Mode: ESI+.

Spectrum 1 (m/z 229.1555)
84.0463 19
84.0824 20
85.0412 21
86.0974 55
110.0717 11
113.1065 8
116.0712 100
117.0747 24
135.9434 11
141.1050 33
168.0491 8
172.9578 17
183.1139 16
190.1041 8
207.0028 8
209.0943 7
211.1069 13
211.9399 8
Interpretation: Ion C11H21N2O3+, likely [M+H]+ of C11H20N2O3; structure open. Class: Carboxylic acids and derivatives. (p = 0.76). RT 120 s.
Peak assignments: 86.0974 = C5H12N+ (C6H9NO3 lost); 116.0712 = C5H10NO2+ (C6H11NO lost); 183.1139 = C9H15N2O2+ (C2H6O lost)
Structure candidates for C11H20N2O3 [M+H]+, most likely first: H-Ile-Pro-OH, CCC(C)C(N)C(=O)N1CCCC1C(=O)O 0.15; Leucylproline, CC(C)CC(N)C(=O)N1CCCC1C(=O)O 0.04; other 0.81

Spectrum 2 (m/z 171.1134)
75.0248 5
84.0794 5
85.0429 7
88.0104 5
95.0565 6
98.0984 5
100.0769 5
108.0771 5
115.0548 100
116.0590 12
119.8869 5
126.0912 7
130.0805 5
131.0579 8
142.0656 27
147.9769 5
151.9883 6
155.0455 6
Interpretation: Ion formula probably C8H15N2O2+. Much of the strong signal is not assigned to this ion. RT 121 s.

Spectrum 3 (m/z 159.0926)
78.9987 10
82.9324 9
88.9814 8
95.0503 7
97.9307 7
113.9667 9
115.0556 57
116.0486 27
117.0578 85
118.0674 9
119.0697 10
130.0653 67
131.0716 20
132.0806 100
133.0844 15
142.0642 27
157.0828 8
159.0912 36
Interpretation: Ion C10H11N2+, likely [M+H]+ of C10H10N2; structure open. This scan alone may not settle the call. (p = 0.81). RT 121 s.
Peak assignments: 115.0556 = C9H7+ (CH4N2 lost); 117.0578 = C8H7N+•; 130.0653 = C9H8N+ (CH3N lost); 132.0806 = C9H10N+ (HCN lost); 159.0912 = C10H11N2+ precursor
Structure candidates for C10H10N2 [M+H]+, most likely first: 1,2,3,4-tetrahydropyrrolo[2,3-b]indole, c1ccc2c3c([nH]c2c1)NCC3 0.23; 4-(1H-pyridin-4-ylidene)-1H-pyridine, C1=CC(=C2C=CNC=C2)C=CN1 0.06; 3-(aziridin-2-yl)-1H-indole, c1ccc2c(C3CN3)c[nH]c2c1 0.04; 1,2,3,4-tetrahydropyrrolo[3,4-b]indole, c1ccc2c3c([nH]c2c1)CNC3 0.04; 2-(1H-indol-3-yl)ethanimine, N=CCc1c[nH]c2ccccc12 0.03; other 0.60

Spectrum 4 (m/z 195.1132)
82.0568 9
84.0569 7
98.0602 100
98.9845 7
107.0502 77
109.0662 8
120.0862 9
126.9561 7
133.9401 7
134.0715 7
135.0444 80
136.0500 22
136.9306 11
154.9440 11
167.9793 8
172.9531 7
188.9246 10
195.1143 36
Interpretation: The ion is C10H15N2O2+. This scan alone may not settle the call. (p = 0.95). RT 131 s.
Peak assignments: 98.0602 = C5H8NO+ (C5H7NO lost); 107.0502 = C7H7O+ (C3H8N2O lost); 109.0662 = C7H9O+ (C3H6N2O lost); 135.0444 = C8H7O2+ (C2H8N2 lost); 195.1143 = C10H15N2O2+ precursor

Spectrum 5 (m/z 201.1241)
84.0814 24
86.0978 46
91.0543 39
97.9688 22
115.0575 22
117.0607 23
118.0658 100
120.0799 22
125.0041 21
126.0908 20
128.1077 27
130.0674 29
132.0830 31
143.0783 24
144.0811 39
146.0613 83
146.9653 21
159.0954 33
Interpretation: Ion formula probably C9H17N2O3+. This scan alone may not settle the call. Much of the strong signal is not assigned to this ion. RT 123 s.

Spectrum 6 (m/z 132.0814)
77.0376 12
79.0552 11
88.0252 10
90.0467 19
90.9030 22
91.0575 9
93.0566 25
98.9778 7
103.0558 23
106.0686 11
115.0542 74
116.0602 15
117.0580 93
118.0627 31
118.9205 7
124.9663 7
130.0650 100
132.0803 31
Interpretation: The ion is C9H10N+. This scan alone may not settle the call. RT 123 s.

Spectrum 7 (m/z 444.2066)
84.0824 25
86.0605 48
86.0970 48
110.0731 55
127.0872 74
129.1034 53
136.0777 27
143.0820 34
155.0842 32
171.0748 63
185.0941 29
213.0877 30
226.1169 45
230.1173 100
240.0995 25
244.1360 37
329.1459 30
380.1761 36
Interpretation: Small ions: 143.0820 C6H11N2O2+, 129.1034 C6H13N2O+, 86.0970 C5H12N+, 86.0605 C4H8NO+. Formula: undetermined. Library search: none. RT 133 s.

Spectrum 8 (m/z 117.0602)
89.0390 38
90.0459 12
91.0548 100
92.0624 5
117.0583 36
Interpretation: Formula: undetermined. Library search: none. RT 126 s.

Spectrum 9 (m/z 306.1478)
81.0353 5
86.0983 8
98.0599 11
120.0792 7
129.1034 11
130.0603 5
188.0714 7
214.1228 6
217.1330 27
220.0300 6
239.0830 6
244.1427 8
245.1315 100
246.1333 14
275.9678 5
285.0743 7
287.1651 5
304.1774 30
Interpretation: Ion formula probably C12H24N3O4S+. This scan alone may not settle the call. RT 127 s.

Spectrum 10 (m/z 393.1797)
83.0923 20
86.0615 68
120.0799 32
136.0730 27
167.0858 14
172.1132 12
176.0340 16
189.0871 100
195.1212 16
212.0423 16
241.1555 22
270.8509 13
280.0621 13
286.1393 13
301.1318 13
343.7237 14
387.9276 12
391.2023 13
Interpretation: Ion formula probably C18H25N4O6+. This scan alone may not settle the call. (p = 0.79). RT 129 s.
Peak assignments: 86.0615 = C4H8NO+; 136.0730 = C3H10N3O3+; 167.0858 = C13H11+; 172.1132 = C12H14N+; 176.0340 = C7H4N4O2+•; 189.0871 = C7H13N2O4+; 241.1555 = C12H21N2O3+ (C6H4N2O3 lost); 301.1318 = C15H17N4O3+ (C3H8O3 lost)

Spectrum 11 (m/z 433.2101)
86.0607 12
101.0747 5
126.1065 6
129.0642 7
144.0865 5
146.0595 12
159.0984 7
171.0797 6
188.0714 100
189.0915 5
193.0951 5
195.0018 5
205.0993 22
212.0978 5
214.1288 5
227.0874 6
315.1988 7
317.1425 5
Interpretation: Ion C21H29N4O6+, likely [M+H]+ of C21H28N4O6; structure open. This scan alone may not settle the call. (p = 0.75). RT 125 s.
Peak assignments: 86.0607 = C4H8NO+; 146.0595 = C7H6N4+•; 188.0714 = C11H10NO2+; 189.0915 = C12H13O2+; 205.0993 = C11H13N2O2+; 227.0874 = C18H11+; 317.1425 = C19H17N4O+ (C2H12O5 lost)

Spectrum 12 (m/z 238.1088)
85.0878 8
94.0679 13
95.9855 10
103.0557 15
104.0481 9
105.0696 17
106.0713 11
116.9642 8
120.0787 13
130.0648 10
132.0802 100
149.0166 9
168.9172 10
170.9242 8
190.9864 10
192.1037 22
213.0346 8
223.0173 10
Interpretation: The ion is C12H16NO4+. This scan alone may not settle the call. RT 127 s.

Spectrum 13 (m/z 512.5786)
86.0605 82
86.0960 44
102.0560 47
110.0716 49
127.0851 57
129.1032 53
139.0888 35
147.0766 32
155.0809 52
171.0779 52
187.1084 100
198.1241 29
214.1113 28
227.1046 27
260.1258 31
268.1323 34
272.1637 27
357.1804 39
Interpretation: Small ions: 147.0766 C5H11N2O3+, 129.1032 C6H13N2O+, 110.0716 C5H8N3+, 102.0560 C4H8NO2+, 86.0960 C5H12N+, 86.0605 C4H8NO+. Formula: undetermined. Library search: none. RT 133 s.

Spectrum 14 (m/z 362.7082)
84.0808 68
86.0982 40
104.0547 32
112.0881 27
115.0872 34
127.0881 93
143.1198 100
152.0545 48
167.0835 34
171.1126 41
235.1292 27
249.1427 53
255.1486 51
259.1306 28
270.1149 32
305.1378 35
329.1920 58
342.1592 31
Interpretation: Small ions: 127.0881 C6H11N2O+, 115.0872 C5H11N2O+, 84.0808 C5H10N+. Formula: undetermined. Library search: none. RT 132 s.

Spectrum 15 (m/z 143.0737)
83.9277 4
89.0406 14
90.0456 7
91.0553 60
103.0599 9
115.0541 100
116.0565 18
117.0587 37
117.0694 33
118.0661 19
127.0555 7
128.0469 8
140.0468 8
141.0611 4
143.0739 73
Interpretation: Small ions: 127.0555 C10H7+, 115.0541 C9H7+. Formula: undetermined. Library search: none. RT 123 s.

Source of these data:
Sample origin: Enterococcus faecium
Acquired on: maXis
Preparation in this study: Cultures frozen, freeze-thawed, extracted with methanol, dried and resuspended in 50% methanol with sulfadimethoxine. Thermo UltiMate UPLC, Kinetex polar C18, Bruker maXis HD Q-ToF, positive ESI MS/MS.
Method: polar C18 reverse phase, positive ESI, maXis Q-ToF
Medium: fecal culture medium with bile salts
Time: 72 h anaerobic incubation
Extract: methanol
Strain: Enterococcus faecium E417
Material: bacterial culture
Project: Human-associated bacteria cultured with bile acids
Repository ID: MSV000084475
